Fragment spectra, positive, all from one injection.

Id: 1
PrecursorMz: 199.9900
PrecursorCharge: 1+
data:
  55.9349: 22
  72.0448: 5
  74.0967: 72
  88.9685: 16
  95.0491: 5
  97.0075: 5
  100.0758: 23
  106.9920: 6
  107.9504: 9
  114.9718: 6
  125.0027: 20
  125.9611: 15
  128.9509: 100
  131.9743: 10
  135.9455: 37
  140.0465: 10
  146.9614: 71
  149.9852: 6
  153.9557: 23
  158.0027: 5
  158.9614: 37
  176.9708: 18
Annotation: Reads as inorganic or metal-containing ion. tR 4.6 min.

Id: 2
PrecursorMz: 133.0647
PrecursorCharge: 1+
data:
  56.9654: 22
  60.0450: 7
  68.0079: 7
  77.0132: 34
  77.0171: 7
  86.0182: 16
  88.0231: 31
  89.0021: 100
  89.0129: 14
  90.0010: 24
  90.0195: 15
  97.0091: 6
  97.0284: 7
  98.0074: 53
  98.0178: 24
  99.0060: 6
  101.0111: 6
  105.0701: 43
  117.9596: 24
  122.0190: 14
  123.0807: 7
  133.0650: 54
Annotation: The ion is C9H9O+. Much of the strong signal is not assigned to this ion. tR 4.6 min.

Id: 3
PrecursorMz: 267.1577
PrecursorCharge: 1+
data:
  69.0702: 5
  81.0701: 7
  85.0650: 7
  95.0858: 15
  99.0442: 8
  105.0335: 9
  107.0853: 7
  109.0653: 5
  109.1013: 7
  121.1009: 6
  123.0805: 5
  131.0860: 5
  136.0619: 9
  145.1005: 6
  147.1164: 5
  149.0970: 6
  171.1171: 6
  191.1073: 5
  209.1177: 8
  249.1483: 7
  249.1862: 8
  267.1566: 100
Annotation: Neutral losses: H2O to 249.1483, C6H10O4 to 121.1009. By mass alone: 147.1164 C11H15+, 145.1005 C11H13+, 131.0860 C10H11+, 121.1009 C9H13+, 109.1013 C8H13+, 109.0653 C7H9O+, 107.0853 C8H11+, 95.0858 C7H11+, 85.0650 C5H9O+, 81.0701 C6H9+, 69.0702 C5H9+. No formula scored well. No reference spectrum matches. tR 4.6 min.

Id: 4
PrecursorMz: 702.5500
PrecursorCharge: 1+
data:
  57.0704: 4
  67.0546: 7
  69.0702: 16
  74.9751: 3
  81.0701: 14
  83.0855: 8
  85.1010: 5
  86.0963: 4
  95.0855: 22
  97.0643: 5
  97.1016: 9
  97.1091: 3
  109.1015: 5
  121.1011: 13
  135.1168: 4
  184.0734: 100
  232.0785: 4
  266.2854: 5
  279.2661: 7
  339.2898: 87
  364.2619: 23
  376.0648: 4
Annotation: By mass alone: 121.1011 C9H13+, 97.1016 C7H13+, 95.0855 C7H11+, 83.0855 C6H11+, 81.0701 C6H9+, 69.0702 C5H9+, 67.0546 C5H7+. No formula scored well. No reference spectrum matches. tR 4.7 min.

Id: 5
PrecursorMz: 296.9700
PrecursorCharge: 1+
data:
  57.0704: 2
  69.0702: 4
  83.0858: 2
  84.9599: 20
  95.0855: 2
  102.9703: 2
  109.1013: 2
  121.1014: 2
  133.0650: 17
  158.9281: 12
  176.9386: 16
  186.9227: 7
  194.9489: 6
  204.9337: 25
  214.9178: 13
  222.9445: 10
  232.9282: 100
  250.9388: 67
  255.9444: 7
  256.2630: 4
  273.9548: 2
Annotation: Reads as inorganic or metal-containing ion. tR 4.7 min.

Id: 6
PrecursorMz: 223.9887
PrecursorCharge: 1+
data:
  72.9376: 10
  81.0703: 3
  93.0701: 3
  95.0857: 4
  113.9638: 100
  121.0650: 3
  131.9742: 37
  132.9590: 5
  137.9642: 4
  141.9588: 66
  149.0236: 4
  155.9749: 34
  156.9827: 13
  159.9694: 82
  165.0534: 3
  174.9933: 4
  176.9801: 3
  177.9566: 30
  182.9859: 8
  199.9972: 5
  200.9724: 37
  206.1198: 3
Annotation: Reads as inorganic or metal-containing ion. tR 4.7 min.

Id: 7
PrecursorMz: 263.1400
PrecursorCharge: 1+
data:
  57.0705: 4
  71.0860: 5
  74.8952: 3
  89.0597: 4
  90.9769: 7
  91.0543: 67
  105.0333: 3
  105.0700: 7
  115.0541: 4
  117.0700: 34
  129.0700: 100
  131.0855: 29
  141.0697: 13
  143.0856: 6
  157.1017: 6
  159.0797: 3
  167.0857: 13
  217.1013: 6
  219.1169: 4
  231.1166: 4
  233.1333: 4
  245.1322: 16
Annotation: By mass alone: 157.1017 C12H13+, 143.0856 C11H11+, 141.0697 C11H9+, 131.0855 C10H11+, 129.0700 C10H9+, 117.0700 C9H9+, 105.0700 C8H9+, 91.0543 C7H7+, 71.0860 C5H11+. Possible markers: 91.0543 (benzyl or tropylium). No formula scored well. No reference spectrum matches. tR 4.7 min.

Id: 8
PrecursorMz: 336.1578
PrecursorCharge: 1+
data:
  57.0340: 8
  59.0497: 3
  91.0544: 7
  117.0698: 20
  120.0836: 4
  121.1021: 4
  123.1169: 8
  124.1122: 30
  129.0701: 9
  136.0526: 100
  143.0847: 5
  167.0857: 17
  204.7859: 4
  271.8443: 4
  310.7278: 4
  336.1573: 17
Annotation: By mass alone: 129.0701 C10H9+, 124.1122 C8H14N+, 123.1169 C9H15+, 117.0698 C9H9+, 91.0544 C7H7+, 57.0340 C3H5O+. Candidate ion formulas, none certain: C14H27NO6P+ (80% of fragment height); C21H22NO3+ (80% of fragment height); C13H26N3O5S+ (84% of fragment height). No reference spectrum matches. tR 4.7 min.

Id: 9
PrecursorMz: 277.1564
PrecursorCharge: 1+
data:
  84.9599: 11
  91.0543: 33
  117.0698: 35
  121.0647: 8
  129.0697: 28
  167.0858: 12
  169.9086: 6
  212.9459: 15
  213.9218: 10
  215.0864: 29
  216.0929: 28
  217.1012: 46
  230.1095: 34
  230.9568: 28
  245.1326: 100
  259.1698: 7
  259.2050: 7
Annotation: Best ion formula, uncertain: C15H26KO2+. Another ion of the same compound would help confirm this. tR 4.7 min.

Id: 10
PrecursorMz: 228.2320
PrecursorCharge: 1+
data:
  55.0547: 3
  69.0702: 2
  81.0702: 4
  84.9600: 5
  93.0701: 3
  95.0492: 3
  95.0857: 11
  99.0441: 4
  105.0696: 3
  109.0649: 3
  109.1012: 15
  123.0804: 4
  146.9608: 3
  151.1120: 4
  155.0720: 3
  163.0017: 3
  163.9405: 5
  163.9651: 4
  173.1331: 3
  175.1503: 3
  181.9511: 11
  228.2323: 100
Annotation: Best ion formula, uncertain: C14H30NO+. tR 4.7 min.

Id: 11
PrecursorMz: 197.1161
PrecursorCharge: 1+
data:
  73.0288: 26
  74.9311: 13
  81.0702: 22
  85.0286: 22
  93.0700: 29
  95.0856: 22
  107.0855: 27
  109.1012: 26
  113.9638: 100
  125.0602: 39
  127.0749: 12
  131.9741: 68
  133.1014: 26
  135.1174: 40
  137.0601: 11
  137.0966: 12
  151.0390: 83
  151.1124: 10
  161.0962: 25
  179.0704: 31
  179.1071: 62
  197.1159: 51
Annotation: Neutral losses: 2 H2O to 161.0962, CH2O2 + H2O to 133.1014. By mass alone: 151.1124 C10H15O+, 137.0966 C9H13O+, 135.1174 C10H15+, 133.1014 C10H13+, 125.0602 C7H9O2+, 109.1012 C8H13+, 107.0855 C8H11+, 95.0856 C7H11+, 93.0700 C7H9+, 85.0286 C4H5O2+, 81.0702 C6H9+, 73.0288 C3H5O2+. No formula scored well. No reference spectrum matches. tR 4.7 min.

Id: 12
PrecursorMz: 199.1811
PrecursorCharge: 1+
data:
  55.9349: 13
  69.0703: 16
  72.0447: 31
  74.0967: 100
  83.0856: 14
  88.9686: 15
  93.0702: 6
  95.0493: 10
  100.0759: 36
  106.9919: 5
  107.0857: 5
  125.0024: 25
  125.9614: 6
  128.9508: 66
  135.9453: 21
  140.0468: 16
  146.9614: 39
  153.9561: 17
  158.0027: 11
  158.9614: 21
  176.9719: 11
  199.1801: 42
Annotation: Best ion formula, uncertain: C11H23N2O+. The call may need more than this one scan. tR 4.8 min.

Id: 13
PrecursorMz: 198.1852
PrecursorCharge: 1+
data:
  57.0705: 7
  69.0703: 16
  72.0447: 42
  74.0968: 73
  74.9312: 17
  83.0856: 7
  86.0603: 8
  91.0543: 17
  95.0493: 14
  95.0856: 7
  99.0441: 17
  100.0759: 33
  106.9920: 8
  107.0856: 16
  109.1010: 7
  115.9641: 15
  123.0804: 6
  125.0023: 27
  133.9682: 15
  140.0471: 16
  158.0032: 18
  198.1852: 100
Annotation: C12H24NO+; most likely C12H23NO as [M+H]+. No structure assigned. tR 4.8 min.
Fragment ions: 198.1852: C12H24NO+ precursor; 109.1010: C8H13+; 107.0856: C8H11+; 100.0759: C5H10NO+; 95.0856: C7H11+; 95.0493: C6H7O+; 91.0543: C7H7+; 86.0603: C4H8NO+; 83.0856: C6H11+; 74.0968: C4H12N+; 72.0447: C3H6NO+; 69.0703: C5H9+; 57.0705: C4H9+

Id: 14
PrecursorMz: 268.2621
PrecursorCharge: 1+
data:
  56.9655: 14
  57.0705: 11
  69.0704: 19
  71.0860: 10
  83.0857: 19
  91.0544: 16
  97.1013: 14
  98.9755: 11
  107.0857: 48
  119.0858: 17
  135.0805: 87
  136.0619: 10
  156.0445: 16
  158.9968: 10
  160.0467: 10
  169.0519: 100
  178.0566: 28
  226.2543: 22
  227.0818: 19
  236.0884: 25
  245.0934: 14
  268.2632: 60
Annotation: Best ion formula, uncertain: C17H34NO+. A better scan would help confirm this. tR 4.8 min.

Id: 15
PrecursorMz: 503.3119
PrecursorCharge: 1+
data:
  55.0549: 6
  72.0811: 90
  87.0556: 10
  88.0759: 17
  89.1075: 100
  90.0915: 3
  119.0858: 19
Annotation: Best ion formula, uncertain: C24H49NaO7P+. Another ion of the same compound would help confirm this. Much of the strong signal is not assigned to this ion. tR 4.8 min.

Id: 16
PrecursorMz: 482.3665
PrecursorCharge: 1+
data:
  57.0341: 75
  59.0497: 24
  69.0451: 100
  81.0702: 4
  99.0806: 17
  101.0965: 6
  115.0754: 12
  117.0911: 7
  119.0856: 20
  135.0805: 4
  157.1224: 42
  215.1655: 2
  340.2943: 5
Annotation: Best ion formula, uncertain: C24H52NO8+. tR 4.8 min.
Ranked candidates for C24H48O8 [M+NH4]+: C=CCOCC(C)OCC(C)OCC(C)OCC(C)OCC(C)OCC(C)OCC(C)O (in silico) (0.15); something else (0.85)
Fragment ions: 157.1224: C9H17O2+; 135.0805: C9H11O+; 119.0856: C9H11+; 117.0911: C6H13O2+; 115.0754: C6H11O2+; 101.0965: C6H13O+; 99.0806: C6H11O+; 81.0702: C6H9+; 59.0497: C3H7O+; 57.0341: C3H5O+

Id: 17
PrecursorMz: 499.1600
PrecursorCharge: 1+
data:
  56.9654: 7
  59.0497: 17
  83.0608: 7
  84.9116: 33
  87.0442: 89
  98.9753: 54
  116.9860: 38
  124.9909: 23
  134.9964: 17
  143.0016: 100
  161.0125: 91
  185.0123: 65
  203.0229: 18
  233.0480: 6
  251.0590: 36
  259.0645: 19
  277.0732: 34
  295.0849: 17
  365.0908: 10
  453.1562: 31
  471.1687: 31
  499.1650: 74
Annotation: Neutral losses: CH2O2 to 453.1562. By mass alone: 87.0442 C4H7O2+, 83.0608 C4H7N2+, 59.0497 C3H7O+. No formula scored well. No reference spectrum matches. tR 4.9 min.

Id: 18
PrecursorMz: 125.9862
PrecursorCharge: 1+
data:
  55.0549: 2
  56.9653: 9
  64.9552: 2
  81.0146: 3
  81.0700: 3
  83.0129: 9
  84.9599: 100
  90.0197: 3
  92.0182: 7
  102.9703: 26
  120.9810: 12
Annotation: Probably not a sample metabolite as such: calcium adduct ion, CaC3H4NO2+. tR 4.9 min.

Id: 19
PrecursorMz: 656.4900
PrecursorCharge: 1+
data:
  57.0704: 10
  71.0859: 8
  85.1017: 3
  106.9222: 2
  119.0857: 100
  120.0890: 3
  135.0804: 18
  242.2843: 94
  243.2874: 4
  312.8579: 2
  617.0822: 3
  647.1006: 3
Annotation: Candidate ion formulas, none certain: C40H66NO6+ (76% of fragment height). Under C40H66NO6+: assigned ions: 242.2843 C16H36N+, 135.0804 C9H11O+, 119.0857 C9H11+, 71.0859 C5H11+, 57.0704 C4H9+. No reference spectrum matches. tR 4.9 min.

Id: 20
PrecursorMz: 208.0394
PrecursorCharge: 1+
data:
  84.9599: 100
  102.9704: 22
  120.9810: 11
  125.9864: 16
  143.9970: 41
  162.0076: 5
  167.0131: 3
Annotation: Probably not a sample metabolite as such: calcium adduct ion, CaC7H10N3O2+. tR 4.9 min.

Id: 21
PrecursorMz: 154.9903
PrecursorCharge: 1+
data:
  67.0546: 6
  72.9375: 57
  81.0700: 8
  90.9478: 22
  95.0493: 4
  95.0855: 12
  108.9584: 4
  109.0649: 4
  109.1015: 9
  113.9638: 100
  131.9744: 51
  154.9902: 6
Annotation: Reads as inorganic or metal-containing ion. tR 4.9 min.

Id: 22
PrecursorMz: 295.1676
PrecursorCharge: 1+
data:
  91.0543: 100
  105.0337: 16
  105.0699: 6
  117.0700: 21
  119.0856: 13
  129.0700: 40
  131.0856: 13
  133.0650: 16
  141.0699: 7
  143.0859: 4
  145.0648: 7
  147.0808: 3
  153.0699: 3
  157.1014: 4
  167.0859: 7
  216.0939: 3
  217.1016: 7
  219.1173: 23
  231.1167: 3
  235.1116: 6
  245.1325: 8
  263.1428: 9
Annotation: Best ion formula, uncertain: C20H23O2+. tR 4.9 min.
Ranked candidates for C20H22O2 [M+H]+: uab-30, CC(=CC=CC(C)=CC(=O)O)C=C1CCCc2ccccc21 (0.10); something else (0.90)
Fragment ions: 263.1428: C19H19O+; 245.1325: C19H17+; 235.1116: C17H15O+; 219.1173: C17H15+; 217.1016: C17H13+; 167.0859: C13H11+; 157.1014: C12H13+; 145.0648: C10H9O+; 143.0859: C11H11+; 141.0699: C11H9+; 133.0650: C9H9O+; 131.0856: C10H11+; 129.0700: C10H9+; 119.0856: C9H11+; 117.0700: C9H9+; 105.0699: C8H9+; 105.0337: C7H5O+; 91.0543: C7H7+

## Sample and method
Mass spectrometer: Q Exactive
Study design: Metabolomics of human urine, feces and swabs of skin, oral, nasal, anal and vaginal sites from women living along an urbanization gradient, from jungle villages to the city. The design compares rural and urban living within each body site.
Method: C18 positive ESI, Q Exactive
Run type: blank
Data set: Amerindians UrbanizationGradient
Accession: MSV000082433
